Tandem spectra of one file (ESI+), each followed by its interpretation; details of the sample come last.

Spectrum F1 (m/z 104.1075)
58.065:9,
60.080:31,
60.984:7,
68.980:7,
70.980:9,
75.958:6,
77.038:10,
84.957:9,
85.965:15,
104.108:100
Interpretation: Composition C5H14NO+; not identified further. RT = 3.2 min

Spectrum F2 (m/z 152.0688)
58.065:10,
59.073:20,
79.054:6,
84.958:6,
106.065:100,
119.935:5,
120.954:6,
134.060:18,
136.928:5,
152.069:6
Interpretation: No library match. No formula scored well. RT = 3.5 min

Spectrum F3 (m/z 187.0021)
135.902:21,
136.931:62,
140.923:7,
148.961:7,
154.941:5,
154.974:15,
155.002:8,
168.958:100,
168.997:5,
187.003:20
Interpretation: Reads as inorganic or metal-containing ion. RT = 3.5 min

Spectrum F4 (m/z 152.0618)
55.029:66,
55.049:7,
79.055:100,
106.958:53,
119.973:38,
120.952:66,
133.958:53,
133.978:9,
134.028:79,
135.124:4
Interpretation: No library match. No formula scored well. RT = 3.5 min

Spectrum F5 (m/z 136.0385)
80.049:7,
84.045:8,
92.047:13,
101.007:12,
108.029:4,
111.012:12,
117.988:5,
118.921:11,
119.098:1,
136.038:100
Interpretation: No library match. No formula scored well. RT = 3.6 min

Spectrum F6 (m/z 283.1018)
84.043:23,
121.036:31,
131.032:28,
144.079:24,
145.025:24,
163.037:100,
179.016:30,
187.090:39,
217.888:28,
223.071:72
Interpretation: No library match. No formula scored well. RT = 3.8 min

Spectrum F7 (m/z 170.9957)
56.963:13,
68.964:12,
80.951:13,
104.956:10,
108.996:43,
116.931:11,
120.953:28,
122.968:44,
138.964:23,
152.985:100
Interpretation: Reads as inorganic or metal-containing ion. RT = 3.9 min

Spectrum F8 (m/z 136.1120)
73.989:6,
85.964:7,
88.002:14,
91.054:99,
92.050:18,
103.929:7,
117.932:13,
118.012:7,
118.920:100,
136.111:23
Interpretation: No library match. No formula scored well. Mass differences fit C2H7N to 91.054. RT = 3.9 min

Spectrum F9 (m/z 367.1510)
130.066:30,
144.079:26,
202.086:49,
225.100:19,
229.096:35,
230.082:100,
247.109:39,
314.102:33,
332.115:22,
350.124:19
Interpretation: Tentatively Tryptophan 2-C-mannoside, NC(Cc1c(C2OC(CO)C(O)C(O)C2O)[nH]c2ccccc12)C(=O)O (C17H22N2O7, [M+H]+). RT = 4.0 min.
Fragment ions: 130.066: C9H8N+; 202.086: C12H12NO2+ (C5H11NO5 lost); 225.100: C11H15NO4+•; 229.096: C10H15NO5+•; 230.082: C13H12NO3+ (C4H11NO4 lost); 247.109: C13H15N2O3+ (C4H8O4 lost); 314.102: C17H16NO5+ (2 H2O + NH3 lost); 332.115: C17H18NO6+ (H2O + NH3 lost); 350.124: C17H20NO7+ (NH3 lost)
Structure candidates for C17H22N2O7 [M+H]+, most likely first: Tryptophan 2-C-mannoside, NC(Cc1c(C2OC(CO)C(O)C(O)C2O)[nH]c2ccccc12)C(=O)O (0.57); O=C(O)C1Cc2c([nH]c3ccccc23)C(C(O)C(O)C(O)C(O)CO)N1 (0.14); 1-beta-D-Glucopyranosyl-L-tryptophan, NC(Cc1cn(C2OC(CO)C(O)C(O)C2O)c2ccccc12)C(=O)O (0.04); something else (0.25)

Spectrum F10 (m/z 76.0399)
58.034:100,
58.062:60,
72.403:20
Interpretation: Best ion formula, uncertain: C2H6NO2+. May be an in-source fragment. Much of the strong signal is not assigned to this ion. RT = 4.1 min

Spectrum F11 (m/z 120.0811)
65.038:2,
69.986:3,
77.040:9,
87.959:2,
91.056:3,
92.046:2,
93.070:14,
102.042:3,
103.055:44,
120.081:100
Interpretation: Best ion formula, uncertain: C8H10N+. May be an in-source fragment. RT = 4.1 min.
Fragment ions: 65.038: C5H5+ (C3H5N lost); 93.070: C7H9+ (HCN lost); 103.055: C8H7+ (NH3 lost); 120.081: C8H10N+ precursor

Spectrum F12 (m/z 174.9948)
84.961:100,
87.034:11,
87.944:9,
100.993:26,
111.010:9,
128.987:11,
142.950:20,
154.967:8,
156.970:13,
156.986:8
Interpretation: Reads as inorganic or metal-containing ion. RT = 4.3 min

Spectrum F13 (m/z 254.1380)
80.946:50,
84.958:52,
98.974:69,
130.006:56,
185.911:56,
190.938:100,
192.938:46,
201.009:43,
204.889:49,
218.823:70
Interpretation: Best ion formula, uncertain: C11H21NNaO4+. This ion alone may not settle the call. Much of the strong signal is not assigned to this ion. RT = 4.3 min

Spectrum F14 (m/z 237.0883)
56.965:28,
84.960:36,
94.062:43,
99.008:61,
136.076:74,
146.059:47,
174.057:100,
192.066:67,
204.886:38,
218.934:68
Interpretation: Composition C11H13N2O4+; not identified further. Much of the strong signal is not assigned to this ion. RT = 4.3 min

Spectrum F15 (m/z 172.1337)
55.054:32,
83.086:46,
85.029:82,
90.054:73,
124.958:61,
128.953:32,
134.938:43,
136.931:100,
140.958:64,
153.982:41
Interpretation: Ion C9H18NO2+, likely [M+H]+ of C9H17NO2; structure open. Much of the strong signal is not assigned to this ion. RT = 4.3 min

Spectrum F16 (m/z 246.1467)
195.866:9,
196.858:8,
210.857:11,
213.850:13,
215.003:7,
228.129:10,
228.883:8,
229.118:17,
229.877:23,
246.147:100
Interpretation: Best ion formula, uncertain: C10H20N3O4+. This scan alone may not settle the call. RT = 4.4 min

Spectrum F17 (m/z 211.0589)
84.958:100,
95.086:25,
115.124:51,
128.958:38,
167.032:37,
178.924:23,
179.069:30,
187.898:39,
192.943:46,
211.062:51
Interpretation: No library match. No formula scored well. RT = 4.5 min

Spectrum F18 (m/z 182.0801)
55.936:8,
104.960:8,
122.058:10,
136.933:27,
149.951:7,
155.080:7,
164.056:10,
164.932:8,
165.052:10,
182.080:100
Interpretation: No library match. No formula scored well. Mass differences fit NH3 to 165.052, C2H4O2 to 122.058. RT = 4.7 min

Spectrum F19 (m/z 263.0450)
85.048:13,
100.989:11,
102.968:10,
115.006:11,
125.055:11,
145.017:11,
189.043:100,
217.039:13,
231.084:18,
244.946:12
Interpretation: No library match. No formula scored well. Mass differences fit CH2O2 to 217.039, C2H2O3 to 189.043. RT = 4.8 min

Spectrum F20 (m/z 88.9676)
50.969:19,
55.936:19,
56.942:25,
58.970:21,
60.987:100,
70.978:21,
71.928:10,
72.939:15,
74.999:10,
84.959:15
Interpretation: Reads as inorganic or metal-containing ion. RT = 4.9 min

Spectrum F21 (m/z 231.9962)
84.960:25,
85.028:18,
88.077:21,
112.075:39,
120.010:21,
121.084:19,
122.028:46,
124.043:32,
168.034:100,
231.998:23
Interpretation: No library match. No formula scored well. RT = 5.1 min

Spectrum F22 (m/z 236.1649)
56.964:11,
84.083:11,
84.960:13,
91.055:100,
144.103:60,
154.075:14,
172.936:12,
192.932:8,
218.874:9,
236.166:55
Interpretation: Ion C14H22NO2+, likely [M+H]+ of C14H21NO2; structure open. RT = 5.1 min.
Fragment ions: 91.055: C7H7+ (C7H15NO2 lost); 144.103: C7H14NO2+ (C7H8 lost); 236.166: C14H22NO2+ precursor
Structure candidates for C14H21NO2 [M+H]+, most likely first: [(2S)-1-(2-phenylmethoxyethyl)pyrrolidin-2-yl]methanol, OCC1CCCN1CCOCc1ccccc1 (0.10); something else (0.90)

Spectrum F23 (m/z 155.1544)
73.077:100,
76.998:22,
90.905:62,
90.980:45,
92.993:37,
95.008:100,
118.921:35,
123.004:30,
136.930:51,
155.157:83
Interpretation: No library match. No formula scored well. RT = 5.2 min

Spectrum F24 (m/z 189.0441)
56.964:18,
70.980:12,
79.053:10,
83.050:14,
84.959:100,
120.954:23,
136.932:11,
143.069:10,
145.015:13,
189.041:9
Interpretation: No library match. No formula scored well. RT = 5.3 min

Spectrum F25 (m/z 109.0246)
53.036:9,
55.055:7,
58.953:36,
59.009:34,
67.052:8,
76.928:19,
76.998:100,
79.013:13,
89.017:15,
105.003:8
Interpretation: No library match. No formula scored well. Mass differences fit HF to 89.017, CH2O to 79.013, CH4O to 76.998. RT = 5.3 min

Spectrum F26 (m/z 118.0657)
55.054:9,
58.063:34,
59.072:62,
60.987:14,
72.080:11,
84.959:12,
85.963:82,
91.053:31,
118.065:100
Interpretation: Composition C8H8N+; not identified further. RT = 5.6 min

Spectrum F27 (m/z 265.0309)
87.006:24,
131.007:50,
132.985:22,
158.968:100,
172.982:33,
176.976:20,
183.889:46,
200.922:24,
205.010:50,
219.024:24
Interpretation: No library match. No formula scored well. Mass differences fit CH2O2 to 219.024, C2H4O2 to 205.010. RT = 5.6 min

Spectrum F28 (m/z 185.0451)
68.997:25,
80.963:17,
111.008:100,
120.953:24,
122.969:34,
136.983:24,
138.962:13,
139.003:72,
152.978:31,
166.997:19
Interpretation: Ion C8H9O5+, likely [M+H]+ of C8H8O5; structure open. RT = 5.6 min.
Fragment ions: 68.997: C3HO2+ (C5H8O3 lost); 111.008: C5H3O3+ (C3H6O2 lost)

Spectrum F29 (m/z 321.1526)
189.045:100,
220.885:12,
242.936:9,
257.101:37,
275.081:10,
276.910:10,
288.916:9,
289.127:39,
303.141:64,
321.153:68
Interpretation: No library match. No formula scored well. Mass differences fit H2O to 303.141, CH4O to 289.127. RT = 5.7 min

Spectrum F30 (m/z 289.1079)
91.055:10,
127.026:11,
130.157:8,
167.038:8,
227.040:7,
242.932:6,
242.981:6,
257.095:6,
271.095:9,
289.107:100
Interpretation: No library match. No formula scored well. RT = 5.8 min

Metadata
Source: Mus musculus
Acquired on: 6545 Q-TOF LC/MS
Preparation in this study: BALF extracted with chloroform-methanol-water (1:3:1); LC-MS/MS on Agilent 6545 Q-TOF, Poroshell 120 SB-C18 column (2.1x100 mm, 2.7 um), positive mode.
Material: bronchoalveolar lavage fluid
Latitude and longitude as deposited: 40.00 N, 83.02 W
Treatment: sham (no EV treatment)
Health: ARDS model
Extract: chloroform-methanol-water (1:3:1)
Project: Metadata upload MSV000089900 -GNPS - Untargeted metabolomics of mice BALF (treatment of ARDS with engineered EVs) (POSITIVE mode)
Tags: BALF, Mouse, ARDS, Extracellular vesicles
